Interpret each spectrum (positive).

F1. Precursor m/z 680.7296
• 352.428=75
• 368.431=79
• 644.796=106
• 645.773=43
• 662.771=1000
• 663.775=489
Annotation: Likely inorganic or metal-containing ion. Estimated probability 0.80. tR 4052 s.

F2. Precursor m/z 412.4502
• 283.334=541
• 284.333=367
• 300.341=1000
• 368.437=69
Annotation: Ion formula C27H58NO+; adduct and structure open. This scan alone may not settle the call. tR 4056 s.

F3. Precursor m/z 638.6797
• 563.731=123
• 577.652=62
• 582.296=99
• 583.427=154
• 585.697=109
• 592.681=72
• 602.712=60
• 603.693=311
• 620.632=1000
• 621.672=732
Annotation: Ion formula C42H88NO2+; adduct and structure open. This scan alone may not settle the call. tR 4058 s.

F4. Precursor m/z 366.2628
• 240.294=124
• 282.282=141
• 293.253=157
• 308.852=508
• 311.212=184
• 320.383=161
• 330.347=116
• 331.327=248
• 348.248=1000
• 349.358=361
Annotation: Tentative composition C21H36NO4+. tR 4059 s.

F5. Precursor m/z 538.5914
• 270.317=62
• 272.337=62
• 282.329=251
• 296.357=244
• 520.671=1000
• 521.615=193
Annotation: Tentative composition C36H76NO+. tR 4060 s.

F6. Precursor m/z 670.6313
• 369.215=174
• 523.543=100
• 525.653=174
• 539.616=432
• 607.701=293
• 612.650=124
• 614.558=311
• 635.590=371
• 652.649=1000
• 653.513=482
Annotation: Likely inorganic or metal-containing ion. Estimated probability 0.65. tR 4063 s.

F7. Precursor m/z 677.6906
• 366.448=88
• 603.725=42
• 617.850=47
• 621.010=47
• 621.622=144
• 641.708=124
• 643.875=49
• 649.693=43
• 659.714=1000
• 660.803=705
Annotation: Likely inorganic or metal-containing ion. Estimated probability 0.65. tR 4064 s.

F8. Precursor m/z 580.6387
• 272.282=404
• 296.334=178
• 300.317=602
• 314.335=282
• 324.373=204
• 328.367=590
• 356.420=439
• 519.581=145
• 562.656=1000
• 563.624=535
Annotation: Ion formula C39H82NO+; adduct and structure open. This scan alone may not settle the call. tR 4065 s.

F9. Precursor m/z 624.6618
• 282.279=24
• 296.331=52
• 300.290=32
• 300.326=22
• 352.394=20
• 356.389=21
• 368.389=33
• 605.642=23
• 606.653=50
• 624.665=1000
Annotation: Likely inorganic or metal-containing ion. This scan alone may not settle the call. Estimated probability 0.78. tR 4067 s.

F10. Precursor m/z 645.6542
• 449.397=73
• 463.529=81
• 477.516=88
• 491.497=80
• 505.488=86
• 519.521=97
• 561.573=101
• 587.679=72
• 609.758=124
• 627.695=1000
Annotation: Tentative composition C44H85O2+. This scan alone may not settle the call. Much of the strong signal is not assigned to this ion. tR 4082 s.

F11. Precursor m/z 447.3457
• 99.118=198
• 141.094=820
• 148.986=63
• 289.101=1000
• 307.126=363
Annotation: Tentative composition C28H47O4+. This scan alone may not settle the call. Much of the strong signal is not assigned to this ion. tR 4096 s.

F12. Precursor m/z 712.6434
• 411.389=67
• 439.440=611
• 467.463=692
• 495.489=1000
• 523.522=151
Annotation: Ion formula C43H86NO6+; adduct and structure open. This scan alone may not settle the call. tR 4097 s.

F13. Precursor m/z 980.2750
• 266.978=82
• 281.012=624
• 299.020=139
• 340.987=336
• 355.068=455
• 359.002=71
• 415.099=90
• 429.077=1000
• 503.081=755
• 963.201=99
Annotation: Likely siloxane background ion. This scan alone may not settle the call. Estimated probability 0.93. tR 4099 s.

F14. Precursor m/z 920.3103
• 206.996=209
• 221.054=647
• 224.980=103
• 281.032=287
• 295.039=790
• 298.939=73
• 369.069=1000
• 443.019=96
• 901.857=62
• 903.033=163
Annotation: Likely siloxane background ion. This scan alone may not settle the call. Estimated probability 0.93. tR 4101 s.

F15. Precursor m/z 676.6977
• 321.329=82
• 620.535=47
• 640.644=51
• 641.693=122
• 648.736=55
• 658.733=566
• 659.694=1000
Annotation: Likely inorganic or metal-containing ion. Estimated probability 0.65. tR 4112 s.

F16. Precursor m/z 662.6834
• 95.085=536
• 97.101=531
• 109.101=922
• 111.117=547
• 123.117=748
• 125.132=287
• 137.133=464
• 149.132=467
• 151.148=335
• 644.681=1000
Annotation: Low-mass fragments fit 151.148 C11H19+, 149.132 C11H17+, 137.133 C10H17+, 125.132 C9H17+, 123.117 C9H15+, 111.117 C8H15+, 109.101 C8H13+, 97.101 C7H13+, 95.085 C7H11+. tR 4118 s.

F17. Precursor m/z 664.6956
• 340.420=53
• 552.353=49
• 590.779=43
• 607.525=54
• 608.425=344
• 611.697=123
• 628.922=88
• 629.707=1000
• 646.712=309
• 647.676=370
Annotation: Tentative composition C44H90NO2+. Much of the strong signal is not assigned to this ion. tR 4127 s.

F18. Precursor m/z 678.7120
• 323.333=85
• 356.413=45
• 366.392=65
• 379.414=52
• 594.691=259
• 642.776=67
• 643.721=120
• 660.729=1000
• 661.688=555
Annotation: Tentative composition C45H92NO2+. This scan alone may not settle the call. tR 4130 s.

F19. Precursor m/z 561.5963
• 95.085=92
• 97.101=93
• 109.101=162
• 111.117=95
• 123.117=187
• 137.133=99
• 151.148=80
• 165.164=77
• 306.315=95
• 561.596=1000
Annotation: Tentative composition C39H77O+. Estimated probability 0.57. tR 4134 s.
Ranked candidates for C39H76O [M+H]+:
- nonatriacont-30-en-2-one, CCCCCCCCC=CCCCCCCCCCCCCCCCCCCCCCCCCCCCC(C)=O (0.35)
- not listed (0.65)
Fragment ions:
- m/z 95.085 C7H11+
- m/z 97.101 C7H13+
- m/z 109.101 C8H13+
- m/z 111.117 C8H15+
- m/z 123.117 C9H15+
- m/z 137.133 C10H17+
- m/z 151.148 C11H19+
- m/z 165.164 C12H21+
- m/z 561.596 C39H77O+ (precursor)

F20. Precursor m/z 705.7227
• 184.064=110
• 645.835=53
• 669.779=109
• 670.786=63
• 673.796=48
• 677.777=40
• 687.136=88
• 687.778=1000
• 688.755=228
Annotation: Tentative composition C46H93N2O2+. This scan alone may not settle the call. Much of the strong signal is not assigned to this ion. tR 4142 s.

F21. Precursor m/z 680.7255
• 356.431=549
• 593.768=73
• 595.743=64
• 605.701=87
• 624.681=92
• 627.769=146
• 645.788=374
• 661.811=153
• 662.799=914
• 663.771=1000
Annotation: Likely inorganic or metal-containing ion. Estimated probability 0.65. tR 4152 s.

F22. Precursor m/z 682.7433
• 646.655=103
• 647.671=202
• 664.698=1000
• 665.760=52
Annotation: Likely inorganic or metal-containing ion. Estimated probability 0.65. tR 4154 s.

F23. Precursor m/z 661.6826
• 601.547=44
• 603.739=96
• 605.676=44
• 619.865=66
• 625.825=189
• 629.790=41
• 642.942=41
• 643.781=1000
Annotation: Likely inorganic or metal-containing ion. Estimated probability 0.65. tR 4158 s.

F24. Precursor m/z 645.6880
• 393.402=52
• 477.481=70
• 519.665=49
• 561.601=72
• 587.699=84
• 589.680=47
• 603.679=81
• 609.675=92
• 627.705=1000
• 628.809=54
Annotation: Likely inorganic or metal-containing ion. Estimated probability 0.65. tR 4160 s.

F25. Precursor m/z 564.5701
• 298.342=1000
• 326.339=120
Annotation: Tentative composition C37H74NO2+. This scan alone may not settle the call. Much of the strong signal is not assigned to this ion. tR 4163 s.

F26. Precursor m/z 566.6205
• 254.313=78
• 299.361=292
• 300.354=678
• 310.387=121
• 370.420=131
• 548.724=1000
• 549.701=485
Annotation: Tentative composition C38H80NO+. This scan alone may not settle the call. tR 4171 s.

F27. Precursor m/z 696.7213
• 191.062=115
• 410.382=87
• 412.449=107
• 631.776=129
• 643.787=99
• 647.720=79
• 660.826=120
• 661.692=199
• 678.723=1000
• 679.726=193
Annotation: Likely inorganic or metal-containing ion. Estimated probability 0.65. tR 4175 s.

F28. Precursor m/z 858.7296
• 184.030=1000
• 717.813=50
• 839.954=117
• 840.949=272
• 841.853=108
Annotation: Tentative composition C50H101NO7P+. This scan alone may not settle the call. tR 4180 s.

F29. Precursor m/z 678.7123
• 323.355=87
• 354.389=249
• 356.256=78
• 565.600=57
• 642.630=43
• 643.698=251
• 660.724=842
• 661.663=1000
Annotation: Ion formula C45H92NO2+; adduct and structure open. This scan alone may not settle the call. tR 4187 s.

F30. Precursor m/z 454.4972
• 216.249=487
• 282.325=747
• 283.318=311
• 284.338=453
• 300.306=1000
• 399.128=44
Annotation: Ion formula C30H64NO+; adduct and structure open. This scan alone may not settle the call. Much of the strong signal is not assigned to this ion. tR 4188 s.

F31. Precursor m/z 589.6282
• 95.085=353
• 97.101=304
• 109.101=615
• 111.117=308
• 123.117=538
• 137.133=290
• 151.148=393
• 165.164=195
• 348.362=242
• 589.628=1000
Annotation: Tentative composition C41H81O+. Estimated probability 0.52. tR 4188 s.
Fragment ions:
- m/z 95.085 C7H11+
- m/z 97.101 C7H13+
- m/z 109.101 C8H13+
- m/z 111.117 C8H15+
- m/z 123.117 C9H15+
- m/z 137.133 C10H17+
- m/z 151.148 C11H19+
- m/z 165.164 C12H21+
- m/z 589.628 C41H81O+ (precursor)

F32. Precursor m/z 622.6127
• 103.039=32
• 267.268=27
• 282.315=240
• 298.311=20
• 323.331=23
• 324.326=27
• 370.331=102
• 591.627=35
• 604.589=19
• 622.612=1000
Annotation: Tentative composition C40H80NO3+. This scan alone may not settle the call. Estimated probability 0.72. tR 4190 s.
Fragment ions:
- m/z 103.039 C4H7O3+
- m/z 267.268 C18H35O+
- m/z 282.315 C19H40N+
- m/z 298.311 C19H40NO+
- m/z 323.331 C22H43O+
- m/z 324.326 C21H42NO+
- m/z 370.331 C22H44NO3+
- m/z 622.612 C40H80NO3+ (precursor)

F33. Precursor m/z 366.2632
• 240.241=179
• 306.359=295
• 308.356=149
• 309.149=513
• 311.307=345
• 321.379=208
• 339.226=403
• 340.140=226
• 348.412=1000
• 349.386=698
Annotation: Tentative composition C21H36NO4+. Much of the strong signal is not assigned to this ion. tR 4194 s.

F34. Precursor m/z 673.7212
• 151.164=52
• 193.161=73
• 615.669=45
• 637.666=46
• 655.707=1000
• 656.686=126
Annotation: Likely inorganic or metal-containing ion. Estimated probability 0.65. tR 4199 s.

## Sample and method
Organism: Homo sapiens
Acquired on: LTQ Orbitrap Velos
Extract: MPLEx chloroform phase (lipids)
Time: 24 h
Method: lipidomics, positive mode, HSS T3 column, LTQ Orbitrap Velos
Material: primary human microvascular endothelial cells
Treatment: icMERS-CoV infection
Dataset: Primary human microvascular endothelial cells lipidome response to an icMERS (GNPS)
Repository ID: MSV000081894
